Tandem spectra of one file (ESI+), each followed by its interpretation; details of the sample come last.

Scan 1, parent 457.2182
40-100% | 86.0972 [C5H12N+], 230.1396 [C11H20NO4+], 373.1771 [C20H25N2O5+ loss of CH8O4]
10-40% | 70.0660 [C4H8N+], 72.0816 [C4H10N+], 110.0720, 164.1074 [C10H14NO+], 196.1339 [C11H18NO2+], 260.0927, 295.1349 [C19H19O3+], 373.1373 [C16H23NO9+•], 403.1909, 421.2059, 457.2229 [C21H33N2O9+ (precursor)]
Interpretation: Best ion formula, uncertain: C21H33N2O9+. Confidence 0.64. It comes off at 6.3 min.
Structure candidates for C21H32N2O9 [M+H]+, most likely first: CCC(C)C(NC1(CO)OCC(O)C(O)C1O)C(=O)NC(Cc1ccc(O)cc1)C(=O)O, p=0.10 | not listed, p=0.90

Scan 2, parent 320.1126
40-100% | 120.0813 [C8H10N+], 162.0767 [C6H12NO4+], 320.1142 [C16H18NO6+ (precursor)]
10-40% | 70.0660 [C4H8N+], 84.0452 [C4H6NO+], 86.0972 [C5H12N+], 116.0712 [C5H10NO2+], 166.0504 [C8H8NO3+], 245.1502, 257.1505, 275.1634, 302.1036 [C16H16NO5+ loss of H2O], 302.1448, 303.1352
Interpretation: Best ion formula, uncertain: C16H18NO6+. Confidence 0.68. It comes off at 6.2 min.

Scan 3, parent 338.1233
40-100% | 70.0660 [C4H8N+], 72.0816 [C4H10N+], 130.0867 [C6H12NO2+], 338.1243 [C16H20NO7+ (precursor)]
10-40% | 84.0815 [C5H10N+], 86.0972 [C5H12N+], 136.0762 [C8H10NO+], 179.0825, 182.0817 [C9H12NO3+], 193.0977, 226.1207 [C12H18O4+•], 235.1446, 239.1036, 320.1147 [C16H18NO6+ loss of H2O]
Interpretation: Best ion formula, uncertain: C16H20NO7+. Another ion of the same compound would help confirm this. Confidence 0.60. It comes off at 6.2 min.

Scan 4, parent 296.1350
40-100% | 164.0935 [C7H10N5+]
0-10% | 70.0659, 120.0813 [C8H10N+], 121.0848, 152.0571, 161.1079, 165.0975, 194.0817, 228.0870, 236.0923, 250.1087, 251.1396, 278.1039, 278.1511
Interpretation: Tentatively n6-ethyladenosine, CCNc1ncnc2c1ncn2C1OC(CO)C(O)C1O or a related isomer (C12H17N5O4, [M+H]+). Confidence 0.62. It comes off at 6.2 min.
Structure candidates for C12H17N5O4 [M+H]+, most likely first: N6,N6-Dimethyladenosine, CN(C)c1ncnc2c1ncn2C1OC(CO)C(O)C1O, p=0.11 | n6-ethyladenosine, CCNc1ncnc2c1ncn2C1OC(CO)C(O)C1O, p=0.07 | not listed, p=0.82

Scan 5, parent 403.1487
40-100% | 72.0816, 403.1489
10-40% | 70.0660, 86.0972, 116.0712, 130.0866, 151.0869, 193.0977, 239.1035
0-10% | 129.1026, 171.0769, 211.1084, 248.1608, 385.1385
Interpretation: Ranked ion formulas (unconfirmed): C20H23N2O7+ 0.54. The first would be C20H22N2O7 as [M+H]+. If C20H23N2O7+: assigned ions: 239.1035 C11H15N2O4+, 211.1084 C10H15N2O3+, 193.0977 C10H13N2O2+, 171.0769 C7H11N2O3+, 151.0869 C8H11N2O+, 130.0866 C6H12NO2+, 129.1026 C6H13N2O+, 116.0712 C5H10NO2+, 86.0972 C5H12N+, 72.0816 C4H10N+, 70.0660 C4H8N+. It comes off at 6.2 min.

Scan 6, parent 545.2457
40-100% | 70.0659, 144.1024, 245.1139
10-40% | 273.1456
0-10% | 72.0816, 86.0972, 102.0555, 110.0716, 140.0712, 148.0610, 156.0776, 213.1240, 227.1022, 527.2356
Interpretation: Small ions: 148.0610 C5H10NO4+, 144.1024 C7H14NO2+, 140.0712 C7H10NO2+, 110.0716 C5H8N3+, 86.0972 C5H12N+, 72.0816 C4H10N+, 70.0659 C4H8N+. It comes off at 6.2 min.

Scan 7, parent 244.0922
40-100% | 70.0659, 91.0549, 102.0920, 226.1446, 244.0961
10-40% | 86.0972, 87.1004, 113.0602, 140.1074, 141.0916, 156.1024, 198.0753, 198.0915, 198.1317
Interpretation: Small ions: 113.0602 C6H9O2+, 102.0920 C5H12NO+, 91.0549 C7H7+, 86.0972 C5H12N+, 70.0659 C4H8N+. It comes off at 6.2 min.

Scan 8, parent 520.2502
40-100% | 230.1395 [C11H20NO4+], 293.1504 [C15H21N2O4+], 321.1451, 436.2103 [C21H30N3O7+ loss of CH8O4]
10-40% | 70.0659 [C4H8N+], 86.0972 [C5H12N+], 116.0711 [C5H10NO2+], 164.1074 [C10H14NO+], 194.1180 [C11H16NO2+], 239.1397 [C12H19N2O3+], 248.1499 [C11H22NO5+], 323.1609 [C16H23N2O5+], 351.1556, 369.1668 [C17H25N2O7+]
Interpretation: Best ion formula, uncertain: C22H38N3O11+. A better scan would help confirm this. Confidence 0.61. It comes off at 6.2 min.

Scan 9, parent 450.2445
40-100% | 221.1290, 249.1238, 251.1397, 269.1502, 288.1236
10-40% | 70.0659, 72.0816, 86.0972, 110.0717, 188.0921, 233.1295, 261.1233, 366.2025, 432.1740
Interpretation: Small ions: 110.0717 C5H8N3+, 86.0972 C5H12N+, 72.0816 C4H10N+, 70.0659 C4H8N+. It comes off at 6.2 min.

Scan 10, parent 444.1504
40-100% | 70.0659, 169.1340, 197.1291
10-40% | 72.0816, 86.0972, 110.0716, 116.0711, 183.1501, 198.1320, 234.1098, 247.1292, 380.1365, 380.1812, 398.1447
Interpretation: Losses from the precursor: CH2O2 + H2O to 380.1365. Small ions: 169.1340 C9H17N2O+, 116.0711 C5H10NO2+, 110.0716 C5H8N3+, 86.0972 C5H12N+, 72.0816 C4H10N+, 70.0659 C4H8N+. It comes off at 6.2 min.

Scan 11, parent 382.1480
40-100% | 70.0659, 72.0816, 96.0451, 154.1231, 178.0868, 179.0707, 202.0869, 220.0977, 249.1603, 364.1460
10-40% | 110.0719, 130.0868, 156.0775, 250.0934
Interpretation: Losses from the precursor: C6H12O6 to 202.0869, C8H13NO5 to 179.0707. Small ions: 156.0775 C6H10N3O2+, 154.1231 C9H16NO+, 130.0868 C6H12NO2+, 110.0719 C5H8N3+, 96.0451 C5H6NO+, 72.0816 C4H10N+, 70.0659 C4H8N+. It comes off at 6.2 min.

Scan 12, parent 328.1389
40-100% | 70.0659 [C4H8N+], 269.1501, 310.1268, 328.1404 [C15H22NO7+ (precursor)]
10-40% | 72.0815 [C4H10N+], 86.0971 [C5H12N+], 88.0764 [C4H10NO+], 97.0291 [C5H5O2+], 121.0653 [C8H9O+], 154.0866 [C8H12NO2+], 167.1181, 197.1291, 225.1233, 311.1692
Interpretation: Best ion formula, uncertain: C15H22NO7+. A better scan would help confirm this. Confidence 0.76. It comes off at 6.2 min.

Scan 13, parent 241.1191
40-100% | 241.1204 [C11H17N2O4+ (precursor)]
10-40% | 205.0979 [C11H13N2O2+ loss of 2 H2O], 223.1083 [C11H15N2O3+ loss of H2O]
0-10% | 70.0660 [C4H8N+], 84.0452 [C4H6NO+], 84.0816 [C5H10N+], 86.0972 [C5H12N+], 96.0451 [C5H6NO+], 130.0504 [C5H8NO3+], 159.0920 [C10H11N2+ loss of CH6O4], 163.0872 [C9H11N2O+ loss of C2H6O3], 177.1028 [C10H13N2O+ loss of CH2O2 + H2O], 195.1123, 224.1291
Interpretation: Best ion formula, uncertain: C11H17N2O4+. A better scan would help confirm this. Confidence 0.62. It comes off at 6.3 min.

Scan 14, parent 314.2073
40-100% | 72.0816 [C4H10N+], 116.0711 [C5H10NO2+], 171.1497 [C9H19N2O+]
10-40% | 70.0659 [C4H8N+], 183.1135 [C9H15N2O2+], 199.1446 [C10H19N2O2+]
0-10% | 86.0971 [C5H12N+], 153.1026 [C8H13N2O+], 162.0918 [C10H12NO+], 182.0818 [C9H12NO3+], 215.1397 [C10H19N2O3+ loss of C5H9NO], 225.1603 [C12H21N2O2+ loss of C3H7NO2], 268.2023 [C14H26N3O2+ loss of CH2O2], 314.2105 [C15H28N3O4+ (precursor)]
Interpretation: Tentatively Val-Val-Pro, CC(C)C(N)C(=O)NC(C(=O)N1CCCC1C(=O)O)C(C)C or a related isomer (C15H27N3O4, [M+H]+). Likely class: Carboxylic acids and derivatives. Confidence 0.59. It comes off at 6.2 min.
Structure candidates for C15H27N3O4 [M+H]+, most likely first: Val-Val-Pro, CC(C)C(N)C(=O)NC(C(=O)N1CCCC1C(=O)O)C(C)C, p=0.59 | not listed, p=0.41

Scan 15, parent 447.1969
40-100% | 183.1134 [C9H15N2O2+]
10-40% | 70.0659 [C4H8N+], 73.0292 [C3H5O2+], 86.0972 [C5H12N+], 97.0291 [C5H5O2+], 115.0395 [C5H7O3+]
0-10% | 57.0344 [C3H5O+], 61.0292, 69.0343, 72.0817 [C4H10N+], 85.0292 [C4H5O2+], 165.1026 [C9H13N2O+], 187.1081, 315.1573 [C14H23N2O6+]
Interpretation: Best ion formula, uncertain: C19H31N2O10+. Confidence 0.55. It comes off at 6.2 min.

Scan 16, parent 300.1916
40-100% | 86.0972 [C5H12N+], 116.0712 [C5H10NO2+], 125.0477 [C6H7NO2+•], 194.1182 [C11H16NO2+]
10-40% | 70.0660 [C4H8N+], 136.0623, 138.0555 [C7H8NO2+], 144.1025 [C7H14NO2+], 157.1342 [C8H17N2O+], 165.1029 [C9H13N2O+], 184.0611 [C8H10NO4+], 213.1241 [C10H17N2O3+ loss of C4H9NO], 240.1238 [C12H18NO4+ loss of C2H8N2], 255.1348 [C12H19N2O4+ loss of C2H7N]
Interpretation: Ion C14H26N3O4+, likely [M+H]+ of C14H25N3O4; structure open. Confidence 0.84. It comes off at 6.3 min.

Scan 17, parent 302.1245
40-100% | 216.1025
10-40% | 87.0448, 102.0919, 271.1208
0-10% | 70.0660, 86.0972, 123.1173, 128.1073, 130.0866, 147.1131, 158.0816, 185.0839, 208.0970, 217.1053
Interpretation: Ranked ion formulas (unconfirmed): C14H16N5O3+ 0.68. The first would be C14H15N5O3 as [M+H]+. If C14H16N5O3+: fragments: 208.0970 C11H14NO3+, 185.0839 C10H9N4+, 158.0816 C7H12NO3+, 130.0866 C6H12NO2+, 87.0448 C4H7O2+, 70.0660 C4H8N+. It comes off at 6.2 min.

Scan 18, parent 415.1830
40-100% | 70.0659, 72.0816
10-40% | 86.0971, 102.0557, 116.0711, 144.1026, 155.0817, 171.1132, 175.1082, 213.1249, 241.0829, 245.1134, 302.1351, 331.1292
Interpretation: Small ions: 171.1132 C8H15N2O2+, 144.1026 C7H14NO2+, 116.0711 C5H10NO2+, 102.0557 C4H8NO2+, 86.0971 C5H12N+, 72.0816 C4H10N+, 70.0659 C4H8N+. It comes off at 6.2 min.

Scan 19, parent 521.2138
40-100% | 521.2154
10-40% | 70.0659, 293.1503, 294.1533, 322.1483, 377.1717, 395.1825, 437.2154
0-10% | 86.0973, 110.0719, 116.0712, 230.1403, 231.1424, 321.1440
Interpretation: Small ions: 116.0712 C5H10NO2+, 110.0719 C5H8N3+, 86.0973 C5H12N+, 70.0659 C4H8N+. It comes off at 6.2 min.

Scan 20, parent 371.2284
40-100% | 70.0659 [C4H8N+], 169.1340 [C9H17N2O+], 197.1290 [C10H17N2O2+]
10-40% | 72.0815 [C4H10N+], 86.0972 [C5H12N+], 110.0720 [C5H8N3+], 130.0870 [C6H12NO2+], 211.1087 [C10H15N2O3+], 353.1682
0-10% | 84.0450 [C4H6NO+], 84.0816 [C5H10N+], 96.0450 [C5H6NO+], 128.0713 [C6H10NO2+], 144.1025 [C7H14NO2+]
Interpretation: Best ion formula, uncertain: C17H31N4O5+. Confidence 0.57. It comes off at 6.2 min.

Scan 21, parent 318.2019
40-100% | 86.0971 [C5H12N+], 125.0476 [C6H7NO2+•], 173.1289 [C8H17N2O2+], 194.1179 [C11H16NO2+], 240.1236 [C12H18NO4+ loss of C2H10N2O], 272.1498 [C13H22NO5+ loss of CH6N2]
10-40% | 88.0400 [C3H6NO2+], 123.0445 [C7H7O2+], 127.0394 [C6H7O3+], 178.0867, 184.0608, 185.0688 [C8H11NO4+•], 212.1286 [C11H18NO3+], 300.1454
Interpretation: Best ion formula, uncertain: C14H28N3O5+. Another ion of the same compound would help confirm this. Confidence 0.78. It comes off at 6.2 min.

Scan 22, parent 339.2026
40-100% | 70.0659 [C4H8N+], 130.0867 [C6H12NO2+], 226.1194 [C10H16N3O3+]
10-40% | 72.0816 [C4H10N+], 84.0815 [C5H10N+], 86.0972 [C5H12N+], 110.0604 [C6H8NO+], 177.1028 [C10H13N2O+], 180.1022 [C10H14NO2+], 183.1499 [C10H19N2O+], 194.0820 [C10H12NO3+], 195.1131 [C10H15N2O2+], 208.0824, 321.1470
Interpretation: Best ion formula, uncertain: C16H27N4O4+. Confidence 0.84. It comes off at 6.2 min.

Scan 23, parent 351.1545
40-100% | 351.1581 [C17H23N2O6+ (precursor)]
10-40% | 70.0660 [C4H8N+], 72.0816 [C4H10N+], 208.0976 [C11H14NO3+]
0-10% | 84.0452 [C4H6NO+], 86.0972 [C5H12N+], 110.0719, 116.0712 [C5H10NO2+], 120.0813 [C8H10N+], 136.0764 [C8H10NO+], 192.0875 [C7H14NO5+], 222.0764 [C11H12NO4+], 305.1166, 333.1463 [C17H21N2O5+ loss of H2O]
Interpretation: Ion C17H23N2O6+, likely [M+H]+ of C17H22N2O6; structure open. Confidence 0.82. It comes off at 6.2 min.

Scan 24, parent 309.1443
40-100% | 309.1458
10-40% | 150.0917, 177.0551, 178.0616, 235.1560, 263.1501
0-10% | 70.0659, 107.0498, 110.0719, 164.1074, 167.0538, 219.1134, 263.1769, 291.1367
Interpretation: Best ion formula, uncertain: C15H21N2O5+. It comes off at 6.2 min.

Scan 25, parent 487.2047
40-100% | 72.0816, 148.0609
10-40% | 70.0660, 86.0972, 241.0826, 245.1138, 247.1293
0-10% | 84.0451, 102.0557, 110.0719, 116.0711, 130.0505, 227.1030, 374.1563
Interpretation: Small ions: 130.0505 C5H8NO3+, 116.0711 C5H10NO2+, 102.0557 C4H8NO2+, 86.0972 C5H12N+, 84.0451 C4H6NO+, 72.0816 C4H10N+, 70.0660 C4H8N+. It comes off at 6.2 min.

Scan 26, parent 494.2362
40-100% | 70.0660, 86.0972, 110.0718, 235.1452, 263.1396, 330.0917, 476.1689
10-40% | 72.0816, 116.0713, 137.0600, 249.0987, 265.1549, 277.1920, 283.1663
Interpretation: Small ions: 116.0713 C5H10NO2+, 110.0718 C5H8N3+, 86.0972 C5H12N+, 72.0816 C4H10N+, 70.0660 C4H8N+. It comes off at 6.3 min.

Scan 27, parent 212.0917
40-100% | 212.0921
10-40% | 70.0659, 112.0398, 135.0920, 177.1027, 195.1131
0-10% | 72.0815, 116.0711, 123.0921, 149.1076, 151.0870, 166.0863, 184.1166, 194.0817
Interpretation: Composition C10H14NO4+; not identified further. Possibly formed in the source. It comes off at 6.2 min.

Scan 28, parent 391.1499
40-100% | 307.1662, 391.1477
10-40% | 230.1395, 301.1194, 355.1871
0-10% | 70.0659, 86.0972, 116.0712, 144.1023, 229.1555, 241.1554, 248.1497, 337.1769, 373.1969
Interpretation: Small ions: 144.1023 C7H14NO2+, 116.0712 C5H10NO2+, 86.0972 C5H12N+, 70.0659 C4H8N+. It comes off at 6.3 min.

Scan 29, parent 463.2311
40-100% | 70.0659, 110.0719, 348.1673
10-40% | 86.0971, 156.0774, 235.1199, 251.0672, 253.1302, 279.1346, 320.1729, 366.1765, 445.1630, 463.2296
0-10% | 199.1086
Interpretation: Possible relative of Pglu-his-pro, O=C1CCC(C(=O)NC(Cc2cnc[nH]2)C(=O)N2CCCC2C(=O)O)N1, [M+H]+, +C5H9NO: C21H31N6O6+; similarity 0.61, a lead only. Small ions: 156.0774 C6H10N3O2+, 110.0719 C5H8N3+, 86.0971 C5H12N+, 70.0659 C4H8N+. It comes off at 6.3 min.

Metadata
Source given for the study: cereal vinegar sediment (food)
MS platform: Q Exactive HF-X
Study design: Untargeted LC-MS/MS profiling of the metabolite composition of cereal vinegar sediment, a precipitate from traditional grain vinegar. Runs are replicate extracts of the same sediment in positive mode; the hepatoprotective mouse study is not part of these runs.
Method: positive mode, HSS T3, Q Exactive HF-X
Material: cereal vinegar sediment
Extract: 80% methanol
Dataset: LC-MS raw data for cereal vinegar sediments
Keywords: cereal vinegar sediment, LC-MS
